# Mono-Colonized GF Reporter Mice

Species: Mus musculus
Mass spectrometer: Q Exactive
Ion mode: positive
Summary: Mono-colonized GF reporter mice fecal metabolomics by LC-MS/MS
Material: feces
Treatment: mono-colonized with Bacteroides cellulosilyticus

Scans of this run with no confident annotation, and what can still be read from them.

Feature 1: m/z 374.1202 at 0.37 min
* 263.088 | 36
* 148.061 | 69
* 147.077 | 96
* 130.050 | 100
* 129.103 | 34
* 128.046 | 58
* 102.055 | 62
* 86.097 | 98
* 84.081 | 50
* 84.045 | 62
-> C14H20N3O9+; most likely C14H19N3O9 as [M+H]+. No structure assigned. Confidence 0.75.
Peak formulas, by exact mass: 263.088 C9H15N2O7+; 148.061 C5H10NO4+; 147.077 C5H11N2O3+; 130.050 C5H8NO3+; 129.103 C6H13N2O+; 128.046 C4H6N3O2+; 102.055 C4H8NO2+; 86.097 C5H12N+; 84.081 C5H10N+; 84.045 C4H6NO+

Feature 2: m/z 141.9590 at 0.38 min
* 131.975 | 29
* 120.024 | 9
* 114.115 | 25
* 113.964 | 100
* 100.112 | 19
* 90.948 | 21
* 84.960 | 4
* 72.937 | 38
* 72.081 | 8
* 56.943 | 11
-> Reads as inorganic or metal-containing ion. Confidence 0.80.

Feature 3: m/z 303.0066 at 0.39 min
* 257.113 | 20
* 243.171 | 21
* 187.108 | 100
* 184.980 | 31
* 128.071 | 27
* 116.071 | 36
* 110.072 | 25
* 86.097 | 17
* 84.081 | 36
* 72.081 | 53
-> By mass alone: 86.097 C5H12N+, 84.081 C5H10N+, 72.081 C4H10N+. Commonly read as 86.097 (leucine or isoleucine immonium), 84.081 (lysine or pipecolate immonium), though other structures fit. Formula: undetermined. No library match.
